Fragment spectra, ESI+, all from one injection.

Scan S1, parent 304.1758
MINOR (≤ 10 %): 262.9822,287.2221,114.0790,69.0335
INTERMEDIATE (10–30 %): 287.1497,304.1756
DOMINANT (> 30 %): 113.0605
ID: Fragment formulas: 287.1497 C14H23O6+, 113.0605 C6H9O2+. Likely C=C(C)C(=O)OCCOCCOCCOC(=O)C(=C)C (C14H22O6, [M+NH4]+). Class: Carboxylic acids and derivatives. Estimated probability 0.79. Retention time: 193 s.
Ranked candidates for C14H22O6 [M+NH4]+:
C=C(C)C(=O)OCCOCCOCCOC(=O)C(=C)C: 79%
other: 21%

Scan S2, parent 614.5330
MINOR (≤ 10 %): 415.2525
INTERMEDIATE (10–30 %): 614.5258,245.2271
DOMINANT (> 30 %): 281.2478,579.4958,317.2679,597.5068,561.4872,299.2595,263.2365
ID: Likely formula C36H68O6 ([M+NH4]+, ion C36H72NO6+). Estimated probability 0.90. Retention time: 190 s.

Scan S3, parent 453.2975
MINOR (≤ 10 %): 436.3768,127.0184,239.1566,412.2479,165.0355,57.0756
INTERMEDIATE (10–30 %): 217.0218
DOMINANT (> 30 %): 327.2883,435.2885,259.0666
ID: Likely formula C22H45O7P ([M+H]+, ion C22H46O7P+). Estimated probability 0.75. Retention time: 200 s.
Ranked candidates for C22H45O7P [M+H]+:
CCCCCCCCCCCCCCCCC(=O)OCC(O)COP(=O)(OC)OC (in silico): 16%
other: 84%

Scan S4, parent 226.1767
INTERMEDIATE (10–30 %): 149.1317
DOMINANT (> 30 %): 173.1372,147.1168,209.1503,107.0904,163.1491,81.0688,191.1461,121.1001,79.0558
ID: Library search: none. Formula: undetermined. Neutral losses: NH3 to 209.1503. Retention time: 191 s.

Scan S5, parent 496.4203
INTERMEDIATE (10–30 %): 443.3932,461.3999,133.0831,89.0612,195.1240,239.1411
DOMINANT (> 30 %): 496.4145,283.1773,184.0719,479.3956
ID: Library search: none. Formula: undetermined. Neutral losses: NH3 to 479.3956. Retention time: 189 s.

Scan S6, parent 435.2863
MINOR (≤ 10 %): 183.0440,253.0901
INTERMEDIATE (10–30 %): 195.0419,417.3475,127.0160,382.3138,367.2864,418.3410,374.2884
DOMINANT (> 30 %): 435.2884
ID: Tentative composition C22H44O6P+. This ion alone may not settle the call. Retention time: 200 s.

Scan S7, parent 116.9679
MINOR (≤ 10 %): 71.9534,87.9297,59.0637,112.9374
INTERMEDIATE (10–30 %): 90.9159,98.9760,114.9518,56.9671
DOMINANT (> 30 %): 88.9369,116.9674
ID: Reads as inorganic or metal-containing ion. Estimated probability 0.80. Retention time: 216 s.

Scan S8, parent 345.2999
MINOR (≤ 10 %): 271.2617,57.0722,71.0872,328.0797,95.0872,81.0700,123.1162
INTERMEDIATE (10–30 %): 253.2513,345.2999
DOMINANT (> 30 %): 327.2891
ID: Tentatively the lipid MG 17:0 (C20H40O4, [M+H]+). Estimated probability 0.62. Retention time: 201 s.

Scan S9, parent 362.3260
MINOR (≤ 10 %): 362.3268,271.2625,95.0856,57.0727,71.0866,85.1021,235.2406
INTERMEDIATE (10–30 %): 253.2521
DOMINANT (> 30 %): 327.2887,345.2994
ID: Likely the lipid MG 17:0 (C20H40O4, [M+NH4]+). Estimated probability 0.83. Retention time: 194 s.

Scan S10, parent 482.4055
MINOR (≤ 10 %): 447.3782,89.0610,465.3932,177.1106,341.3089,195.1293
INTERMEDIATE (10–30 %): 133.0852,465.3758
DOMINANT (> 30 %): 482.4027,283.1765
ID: Likely formula C25H52O7 ([M+NH4]+, ion C25H56NO7+). A better scan would help confirm this. Estimated probability 0.89. Retention time: 184 s.
Ranked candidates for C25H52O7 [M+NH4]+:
CCCCCCCCCCCCCOCCOCCOCCOCCOCCOCCO: 21%
CCCCCCCCCCCC(C)OCCOCCOCCOCCOCCOCCO (in silico): 7%
other: 72%

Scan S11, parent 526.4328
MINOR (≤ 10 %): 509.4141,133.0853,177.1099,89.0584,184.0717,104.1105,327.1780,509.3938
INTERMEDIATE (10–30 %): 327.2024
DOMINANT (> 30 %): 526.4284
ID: Likely formula C27H56O8 ([M+NH4]+, ion C27H60NO8+). A better scan would help confirm this. Estimated probability 0.88. Retention time: 189 s.
Ranked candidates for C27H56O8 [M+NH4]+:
CCCCCCCCCCCCCOCCOCCOCCOCCOCCOCCOCCO: 10%
CCCCCCCCCCCC(C)OCCOCCOCCOCCOCCOCCOCCO (in silico): 9%
CC(C)CCCCCCCCCCOCCOCCOCCOCCOCCOCCOCCO: 4%
CCCCC(CCCC)(CCCC)OCCOCCOCCOCCOCCOCCOCCO: 4%
other: 73%

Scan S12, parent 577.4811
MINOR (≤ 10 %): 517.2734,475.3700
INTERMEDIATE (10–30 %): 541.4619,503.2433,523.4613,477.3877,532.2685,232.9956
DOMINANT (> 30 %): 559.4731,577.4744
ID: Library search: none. Formula: undetermined. Neutral losses: H2O to 559.4731, 2 H2O to 541.4619. Retention time: 192 s.

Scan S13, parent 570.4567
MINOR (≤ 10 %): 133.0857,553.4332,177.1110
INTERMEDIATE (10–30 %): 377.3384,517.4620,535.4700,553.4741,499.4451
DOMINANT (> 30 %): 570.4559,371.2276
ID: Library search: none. Formula: undetermined. Neutral losses: NH3 to 553.4332. Retention time: 188 s.

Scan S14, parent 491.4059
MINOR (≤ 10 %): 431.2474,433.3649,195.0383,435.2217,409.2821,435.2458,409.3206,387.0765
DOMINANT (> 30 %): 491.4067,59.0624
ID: The ion is C26H55N2O6+. This ion alone may not settle the call. Retention time: 207 s.

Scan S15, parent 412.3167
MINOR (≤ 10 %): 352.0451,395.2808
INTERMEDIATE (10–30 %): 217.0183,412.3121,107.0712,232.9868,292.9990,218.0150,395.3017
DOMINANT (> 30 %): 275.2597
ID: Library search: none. Formula: undetermined. Fragments with one fitting formula: 107.0712 C4H11O3+. Retention time: 192 s.

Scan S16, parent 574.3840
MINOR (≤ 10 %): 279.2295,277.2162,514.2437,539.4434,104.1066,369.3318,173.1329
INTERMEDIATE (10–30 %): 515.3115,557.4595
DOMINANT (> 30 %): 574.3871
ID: Likely formula C28H58NO7P ([M+Na]+, ion C28H58NNaO7P+). Class: Glycerophospholipids. Estimated probability 0.81. Retention time: 208 s.

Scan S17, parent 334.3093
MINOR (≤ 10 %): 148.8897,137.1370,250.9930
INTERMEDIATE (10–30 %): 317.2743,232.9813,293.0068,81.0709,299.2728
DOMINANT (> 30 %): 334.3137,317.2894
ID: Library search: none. Formula: undetermined. Neutral losses: H2O + NH3 to 299.2728. Fragments with one fitting formula: 81.0709 C6H9+. Retention time: 201 s.

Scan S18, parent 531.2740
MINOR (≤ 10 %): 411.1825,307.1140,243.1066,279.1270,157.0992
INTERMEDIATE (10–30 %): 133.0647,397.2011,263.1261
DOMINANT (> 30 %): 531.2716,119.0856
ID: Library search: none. Tentative formulas, best first: C28H44NaO6S+ (score 0.12, explains 94%). Fragments with one fitting formula: 119.0856 C9H11+. Retention time: 189 s.

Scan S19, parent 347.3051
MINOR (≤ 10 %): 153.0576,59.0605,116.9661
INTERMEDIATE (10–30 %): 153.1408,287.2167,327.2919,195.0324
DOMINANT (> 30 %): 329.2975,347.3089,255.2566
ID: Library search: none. Tentative formulas, best first: C22H39N2O+ (score 0.91, explains 50%). Top candidate: [M+H]+ of C22H38N2O. If C22H39N2O+: main product ions: 329.2975 C22H37N2+, 59.0605 C2H7N2+. Retention time: 199 s.

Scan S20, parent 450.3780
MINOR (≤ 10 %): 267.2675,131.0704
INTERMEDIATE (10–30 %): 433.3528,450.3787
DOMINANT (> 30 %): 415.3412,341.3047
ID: Assigned ions: 433.3528 C24H49O6+, 415.3412 C24H47O5+, 341.3047 C21H41O3+. Tentatively 3-(2,3-Dihydroxypropoxy)-2-hydroxypropyl stearate, CCCCCCCCCCCCCCCCCC(=O)OCC(O)COCC(O)CO or a related isomer (C24H48O6, [M+NH4]+). Class: Glycerolipids. Estimated probability 0.65. Retention time: 205 s.
Ranked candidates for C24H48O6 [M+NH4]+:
3-(2,3-Dihydroxypropoxy)-2-hydroxypropyl stearate, CCCCCCCCCCCCCCCCCC(=O)OCC(O)COCC(O)CO: 65%
CC(C)CCCCCCCCCCCCCCC(=O)OCC(O)COCC(O)CO: 9%
CCCCCCCCCCCCCCCCCC(=O)OC(CO)COCC(O)CO: 4%
[2-(2,3-dihydroxypropoxy)-3-hydroxypropyl] octadecanoate, CCCCCCCCCCCCCCCCCC(=O)OCC(CO)OCC(O)CO: 4%
other: 18%

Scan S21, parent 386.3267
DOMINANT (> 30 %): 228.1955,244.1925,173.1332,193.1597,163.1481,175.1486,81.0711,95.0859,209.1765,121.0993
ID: Tentative composition C22H44NO4+. A better scan would help confirm this. Estimated probability 0.76. Retention time: 189 s.

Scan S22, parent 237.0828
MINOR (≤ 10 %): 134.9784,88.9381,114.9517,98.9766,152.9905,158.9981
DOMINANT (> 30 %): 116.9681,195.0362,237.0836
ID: Reads as calcium adduct ion (CaC8H21O3S+). Estimated probability 0.93. Retention time: 209 s.

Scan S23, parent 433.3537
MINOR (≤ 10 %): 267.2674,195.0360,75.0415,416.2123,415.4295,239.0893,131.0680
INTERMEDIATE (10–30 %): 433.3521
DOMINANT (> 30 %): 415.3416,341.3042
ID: Peaks explained: 415.3416 C24H47O5+, 341.3042 C21H41O3+, 267.2674 C18H35O+. Tentatively 3-(2,3-Dihydroxypropoxy)-2-hydroxypropyl stearate, CCCCCCCCCCCCCCCCCC(=O)OCC(O)COCC(O)CO or a related isomer (C24H48O6, [M+H]+). Class: Glycerolipids. Estimated probability 0.64. Retention time: 206 s.
Ranked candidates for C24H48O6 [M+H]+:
3-(2,3-Dihydroxypropoxy)-2-hydroxypropyl stearate, CCCCCCCCCCCCCCCCCC(=O)OCC(O)COCC(O)CO: 64%
CCCCCCCCCCCCCCCCCC(=O)OC(CO)COCC(O)CO: 9%
[2-(2,3-dihydroxypropoxy)-3-hydroxypropyl] octadecanoate, CCCCCCCCCCCCCCCCCC(=O)OCC(CO)OCC(O)CO: 4%
CC(C)CCCCCCCCCCCCCCC(=O)OCC(O)COCC(O)CO: 3%
other: 20%

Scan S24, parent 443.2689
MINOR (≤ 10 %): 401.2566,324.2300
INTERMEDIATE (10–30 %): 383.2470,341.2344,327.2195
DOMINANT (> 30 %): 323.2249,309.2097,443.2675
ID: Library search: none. Tentative formulas, best first: C20H45O6P2+ (score 0.12, explains 97%). Neutral losses: C2H4O2 to 383.2470. Retention time: 197 s.

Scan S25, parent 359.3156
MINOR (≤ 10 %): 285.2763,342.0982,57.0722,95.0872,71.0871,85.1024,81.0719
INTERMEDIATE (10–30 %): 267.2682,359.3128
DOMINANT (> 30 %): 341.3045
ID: Tentatively the lipid MG 18:0 (C21H42O4, [M+H]+). This ion alone may not settle the call. Estimated probability 0.52. Retention time: 214 s.

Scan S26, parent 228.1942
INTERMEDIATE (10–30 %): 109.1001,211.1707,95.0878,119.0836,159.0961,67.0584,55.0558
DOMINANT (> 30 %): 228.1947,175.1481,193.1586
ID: The ion is C13H26NO2+. A better scan would help confirm this. Retention time: 191 s.

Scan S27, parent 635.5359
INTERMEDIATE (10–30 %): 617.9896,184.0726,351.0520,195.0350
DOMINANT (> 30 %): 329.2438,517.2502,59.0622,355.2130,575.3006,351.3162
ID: Tentative composition C38H71N2O5+. This ion alone may not settle the call. Retention time: 198 s.

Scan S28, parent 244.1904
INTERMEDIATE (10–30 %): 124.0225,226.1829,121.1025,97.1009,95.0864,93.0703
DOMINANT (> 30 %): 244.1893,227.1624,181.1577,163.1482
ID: The ion is C13H26NO3+. A better scan would help confirm this. Retention time: 206 s.

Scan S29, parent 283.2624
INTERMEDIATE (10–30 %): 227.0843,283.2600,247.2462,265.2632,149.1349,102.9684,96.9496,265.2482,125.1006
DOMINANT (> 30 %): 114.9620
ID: Tentative composition C18H35O2+. This ion alone may not settle the call. Much of the strong signal is not assigned to this ion. Retention time: 191 s.

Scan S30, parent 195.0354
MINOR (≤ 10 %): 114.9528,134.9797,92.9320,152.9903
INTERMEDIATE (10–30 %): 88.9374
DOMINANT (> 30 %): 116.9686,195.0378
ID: Reads as inorganic or metal-containing ion. Estimated probability 0.80. Retention time: 191 s.

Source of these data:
Source: Homo sapiens
Clinical group: healthy control
Method: positive mode QTOF
Material: fasted plasma
Dataset: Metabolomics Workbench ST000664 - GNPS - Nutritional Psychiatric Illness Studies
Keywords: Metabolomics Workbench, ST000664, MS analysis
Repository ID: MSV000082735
